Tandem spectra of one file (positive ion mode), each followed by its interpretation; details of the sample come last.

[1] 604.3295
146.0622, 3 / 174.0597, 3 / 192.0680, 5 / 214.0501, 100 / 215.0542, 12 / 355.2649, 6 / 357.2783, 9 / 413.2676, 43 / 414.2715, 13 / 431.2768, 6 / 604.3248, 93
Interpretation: Tentative composition C34H47NNaO7+. Eluted at 381 s.
Possible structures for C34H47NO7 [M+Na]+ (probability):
CC(CCC(=O)O)C1CCC2C3C(O)CC4CC(OC(=O)CC5C(=O)Nc6ccccc65)CCC4(C)C3CC(O)C12C (in silico): 23%
something else: 77%

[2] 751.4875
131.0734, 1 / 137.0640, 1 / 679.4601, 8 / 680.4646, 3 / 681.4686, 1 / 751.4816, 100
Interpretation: Tentative composition C36H72NaO14+. Another ion of the same compound would help confirm this. Eluted at 382 s.

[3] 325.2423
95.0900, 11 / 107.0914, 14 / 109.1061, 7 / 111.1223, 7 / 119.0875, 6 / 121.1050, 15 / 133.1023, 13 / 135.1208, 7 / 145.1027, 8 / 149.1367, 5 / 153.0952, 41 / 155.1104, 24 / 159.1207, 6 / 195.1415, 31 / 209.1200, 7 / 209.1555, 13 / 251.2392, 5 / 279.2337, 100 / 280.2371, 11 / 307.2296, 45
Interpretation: Fragments: 307.2296 C19H31O3+, 279.2337 C18H31O2+, 209.1555 C13H21O2+, 209.1200 C12H17O3+, 145.1027 C11H13+, 133.1023 C10H13+. Tentative composition C19H33O4+. Eluted at 383 s.

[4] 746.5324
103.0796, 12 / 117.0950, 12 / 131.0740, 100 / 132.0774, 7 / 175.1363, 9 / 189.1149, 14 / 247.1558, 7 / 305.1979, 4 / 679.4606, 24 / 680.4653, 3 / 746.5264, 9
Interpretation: Fragments: 679.4606 C35H67O12+, 247.1558 C12H23O5+, 189.1149 C9H17O4+. Tentative composition C36H76NO14+. Eluted at 383 s.

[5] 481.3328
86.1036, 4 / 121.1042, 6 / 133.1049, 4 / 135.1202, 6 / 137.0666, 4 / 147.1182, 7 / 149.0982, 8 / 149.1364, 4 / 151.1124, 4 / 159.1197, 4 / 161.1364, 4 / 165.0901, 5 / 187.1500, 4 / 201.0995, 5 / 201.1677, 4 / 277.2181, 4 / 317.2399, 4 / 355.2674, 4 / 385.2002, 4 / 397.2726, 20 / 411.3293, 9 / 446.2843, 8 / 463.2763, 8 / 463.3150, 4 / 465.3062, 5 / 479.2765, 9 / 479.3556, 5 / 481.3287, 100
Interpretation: No annotation. Eluted at 392 s.

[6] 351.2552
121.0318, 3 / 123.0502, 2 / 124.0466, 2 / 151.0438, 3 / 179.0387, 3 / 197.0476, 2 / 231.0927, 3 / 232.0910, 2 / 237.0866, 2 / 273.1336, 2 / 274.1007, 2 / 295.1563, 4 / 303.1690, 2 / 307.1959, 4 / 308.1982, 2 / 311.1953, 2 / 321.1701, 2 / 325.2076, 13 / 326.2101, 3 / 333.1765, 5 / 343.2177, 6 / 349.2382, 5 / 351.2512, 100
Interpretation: Tentative composition C19H36NaO4+. Another ion of the same compound would help confirm this. Eluted at 397 s.

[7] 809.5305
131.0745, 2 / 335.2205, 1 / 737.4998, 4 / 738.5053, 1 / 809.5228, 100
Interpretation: C39H78NaO15+; most likely C39H78O15 as [M+Na]+. No structure assigned. Another ion of the same compound would help confirm this. Eluted at 397 s.

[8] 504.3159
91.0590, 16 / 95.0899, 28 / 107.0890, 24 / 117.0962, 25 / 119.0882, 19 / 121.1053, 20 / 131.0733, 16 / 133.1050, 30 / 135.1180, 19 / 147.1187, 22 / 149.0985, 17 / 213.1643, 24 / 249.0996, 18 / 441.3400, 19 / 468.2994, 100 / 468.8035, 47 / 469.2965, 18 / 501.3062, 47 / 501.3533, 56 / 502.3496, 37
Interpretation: Unknown. Eluted at 401 s.

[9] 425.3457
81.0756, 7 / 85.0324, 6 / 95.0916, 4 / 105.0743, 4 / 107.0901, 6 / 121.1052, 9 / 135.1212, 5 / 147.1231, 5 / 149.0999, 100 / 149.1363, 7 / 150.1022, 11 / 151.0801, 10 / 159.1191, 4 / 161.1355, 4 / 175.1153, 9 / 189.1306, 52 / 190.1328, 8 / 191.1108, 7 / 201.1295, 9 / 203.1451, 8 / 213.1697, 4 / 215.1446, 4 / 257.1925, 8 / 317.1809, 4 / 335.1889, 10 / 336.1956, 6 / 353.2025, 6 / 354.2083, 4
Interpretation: Tentative composition C29H45O2+. Some main peaks are unassigned, so the spectrum may be mixed. Eluted at 404 s.

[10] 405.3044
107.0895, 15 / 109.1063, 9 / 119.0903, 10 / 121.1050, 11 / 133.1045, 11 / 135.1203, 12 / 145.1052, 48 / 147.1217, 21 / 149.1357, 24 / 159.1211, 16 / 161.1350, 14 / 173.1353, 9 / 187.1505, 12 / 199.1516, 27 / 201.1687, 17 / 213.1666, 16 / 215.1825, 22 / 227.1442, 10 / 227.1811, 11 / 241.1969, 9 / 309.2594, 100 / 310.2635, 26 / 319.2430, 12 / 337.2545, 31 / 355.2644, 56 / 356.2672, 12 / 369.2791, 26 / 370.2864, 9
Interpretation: Tentatively methyl (3alpha)-3-hydroxy-12-oxocholan-24-oate, COC(=O)CCC(C)C1CCC2C3CCC4CC(O)CCC4(C)C3CC(=O)C12C (C25H40O4, [M+H]+). Class: Steroids and steroid derivatives. This scan alone may not settle the call. Eluted at 407 s.
Possible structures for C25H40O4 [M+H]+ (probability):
methyl (3alpha)-3-hydroxy-12-oxocholan-24-oate, COC(=O)CCC(C)C1CCC2C3CCC4CC(O)CCC4(C)C3CC(=O)C12C: 54%
7b-Hydroxy-3-oxo-5b-cholan-24-oate, COC(=O)CCC(C)C1CCC2C3C(O)CC4CC(=O)CCC4(C)C3CCC12C: 6%
COC(=O)CCC(C)C1CCC2C3CCC4CCCCC4(C)C3C(O)C(=O)C12C: 6%
COC1CCC2(C)C(CCC3C2CC(=O)C2(C)C(C(C)CCC(=O)O)CCC32)C1: 3%
something else: 31%

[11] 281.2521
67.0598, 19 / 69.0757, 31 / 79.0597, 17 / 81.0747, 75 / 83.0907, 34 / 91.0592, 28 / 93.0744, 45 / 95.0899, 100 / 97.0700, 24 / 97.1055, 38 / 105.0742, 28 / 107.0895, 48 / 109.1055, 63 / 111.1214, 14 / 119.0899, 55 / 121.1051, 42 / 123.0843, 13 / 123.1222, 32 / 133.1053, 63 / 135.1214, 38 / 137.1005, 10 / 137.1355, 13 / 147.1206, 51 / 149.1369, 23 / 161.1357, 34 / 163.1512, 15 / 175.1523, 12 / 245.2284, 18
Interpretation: Composition C18H33O2+; not identified further. Some main peaks are unassigned, so the spectrum may be mixed. Eluted at 408 s.

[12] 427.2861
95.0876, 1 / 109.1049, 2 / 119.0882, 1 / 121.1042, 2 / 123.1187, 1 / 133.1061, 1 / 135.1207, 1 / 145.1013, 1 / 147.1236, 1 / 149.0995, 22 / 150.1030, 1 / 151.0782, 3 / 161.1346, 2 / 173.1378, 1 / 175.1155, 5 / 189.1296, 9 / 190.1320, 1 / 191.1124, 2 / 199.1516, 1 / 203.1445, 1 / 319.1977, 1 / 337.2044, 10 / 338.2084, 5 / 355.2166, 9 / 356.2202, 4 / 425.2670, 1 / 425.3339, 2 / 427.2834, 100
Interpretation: Tentative composition C25H40NaO4+. Another ion of the same compound would help confirm this. Eluted at 409 s.

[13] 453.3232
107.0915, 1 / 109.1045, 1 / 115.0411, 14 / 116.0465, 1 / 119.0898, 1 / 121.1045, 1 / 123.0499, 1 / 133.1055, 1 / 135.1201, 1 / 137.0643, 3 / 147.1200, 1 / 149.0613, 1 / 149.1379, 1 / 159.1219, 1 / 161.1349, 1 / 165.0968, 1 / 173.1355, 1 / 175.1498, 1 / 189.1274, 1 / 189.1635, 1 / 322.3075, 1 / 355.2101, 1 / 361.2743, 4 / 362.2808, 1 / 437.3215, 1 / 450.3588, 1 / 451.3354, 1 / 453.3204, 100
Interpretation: C24H46NaO6+; most likely C24H46O6 as [M+Na]+. No structure assigned. This scan alone may not settle the call. Eluted at 417 s.

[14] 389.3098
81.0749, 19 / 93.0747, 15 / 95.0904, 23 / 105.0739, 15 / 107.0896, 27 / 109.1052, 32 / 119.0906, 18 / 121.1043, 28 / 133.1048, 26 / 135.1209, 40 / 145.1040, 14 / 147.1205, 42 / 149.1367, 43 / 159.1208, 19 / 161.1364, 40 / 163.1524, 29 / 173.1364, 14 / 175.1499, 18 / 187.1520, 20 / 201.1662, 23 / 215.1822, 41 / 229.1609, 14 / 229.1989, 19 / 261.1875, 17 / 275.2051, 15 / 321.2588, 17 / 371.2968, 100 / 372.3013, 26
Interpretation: Tentative composition C25H41O3+. This scan alone may not settle the call. Some main peaks are unassigned, so the spectrum may be mixed. Eluted at 425 s.

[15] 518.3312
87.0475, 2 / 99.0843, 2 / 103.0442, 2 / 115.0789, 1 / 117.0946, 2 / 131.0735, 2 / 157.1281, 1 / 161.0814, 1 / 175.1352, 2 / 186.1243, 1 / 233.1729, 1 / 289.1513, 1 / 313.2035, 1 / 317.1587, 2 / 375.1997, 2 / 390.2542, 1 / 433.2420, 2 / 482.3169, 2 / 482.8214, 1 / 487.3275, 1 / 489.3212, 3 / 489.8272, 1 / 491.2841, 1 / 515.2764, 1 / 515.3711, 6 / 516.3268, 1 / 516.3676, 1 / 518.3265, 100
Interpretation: Tentative composition C26H49NO7P+. This scan alone may not settle the call. Eluted at 430 s.

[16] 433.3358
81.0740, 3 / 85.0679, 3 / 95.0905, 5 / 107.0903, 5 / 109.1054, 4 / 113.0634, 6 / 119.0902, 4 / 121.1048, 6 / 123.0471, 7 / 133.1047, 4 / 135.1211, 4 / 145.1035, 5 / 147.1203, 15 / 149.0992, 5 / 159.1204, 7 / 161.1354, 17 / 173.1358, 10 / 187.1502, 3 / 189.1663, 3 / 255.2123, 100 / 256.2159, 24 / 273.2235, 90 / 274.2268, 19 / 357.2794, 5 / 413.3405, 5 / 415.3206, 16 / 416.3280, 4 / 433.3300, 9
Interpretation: Tentative composition C27H45O4+. This scan alone may not settle the call. Eluted at 433 s.
Possible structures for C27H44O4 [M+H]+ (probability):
CC1COC(C2(O)OC3CC4C5CCC6CC(O)CCC6(C)C5CCC4(C)C3C2C)C1: 17%
CC1COC2(OC3CC4C5CCC6CC(O)CCC6(C)C5CCC4(C)C3C2C)C(O)C1: 4%
Barbourgenin, CC1C2C(CC3C4CCC5CC(O)CCC5(C)C4CCC32C)OC12CCC(CO)CO2: 4%
something else: 75%

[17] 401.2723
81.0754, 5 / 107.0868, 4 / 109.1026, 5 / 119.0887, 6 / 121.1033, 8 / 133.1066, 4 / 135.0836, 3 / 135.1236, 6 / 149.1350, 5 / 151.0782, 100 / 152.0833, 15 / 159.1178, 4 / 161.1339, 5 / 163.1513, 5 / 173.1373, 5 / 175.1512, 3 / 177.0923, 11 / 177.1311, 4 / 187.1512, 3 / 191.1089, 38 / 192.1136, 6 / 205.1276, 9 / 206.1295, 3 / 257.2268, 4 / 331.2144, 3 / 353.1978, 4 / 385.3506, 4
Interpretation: Peaks explained: 191.1089 C12H15O2+, 177.0923 C11H13O2+, 121.1033 C9H13+. Tentative composition C25H37O4+. Some main peaks are unassigned, so the spectrum may be mixed. Eluted at 434 s.

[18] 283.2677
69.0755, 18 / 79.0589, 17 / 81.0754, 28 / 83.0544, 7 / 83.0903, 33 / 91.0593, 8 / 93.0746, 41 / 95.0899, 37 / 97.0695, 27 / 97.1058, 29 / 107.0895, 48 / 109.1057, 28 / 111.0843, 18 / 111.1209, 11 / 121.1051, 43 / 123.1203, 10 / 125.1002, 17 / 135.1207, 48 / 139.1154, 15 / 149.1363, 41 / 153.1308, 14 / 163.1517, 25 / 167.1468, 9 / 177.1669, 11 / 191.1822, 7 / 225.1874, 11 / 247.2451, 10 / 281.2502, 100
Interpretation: Losses from the precursor: 2 H2O to 247.2451. Main product ions: 247.2451 C18H31+, 225.1874 C14H25O2+. Tentative composition C18H35O2+. Some main peaks are unassigned, so the spectrum may be mixed. Eluted at 436 s.

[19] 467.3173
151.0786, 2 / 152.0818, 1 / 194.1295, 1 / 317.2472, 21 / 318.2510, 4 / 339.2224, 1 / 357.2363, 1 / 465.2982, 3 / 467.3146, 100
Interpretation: Tentative composition C28H44NaO4+. This scan alone may not settle the call. Eluted at 439 s.

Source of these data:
Organism or sample type: Mus musculus
Mass spectrometer: impact
Preparation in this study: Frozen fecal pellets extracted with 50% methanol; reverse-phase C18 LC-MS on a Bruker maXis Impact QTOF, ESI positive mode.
Extract: 50% methanol
Health: Chagas disease (infected)
Method: LC-MS C18 positive ESI, maXis Impact
Treatment: Trypanosoma cruzi infection (CL+Luc)
Time: day 90 post-infection
Latitude and longitude as deposited: 32.84 N, 117.26 W
Infection phase: post
Material: feces
Accession: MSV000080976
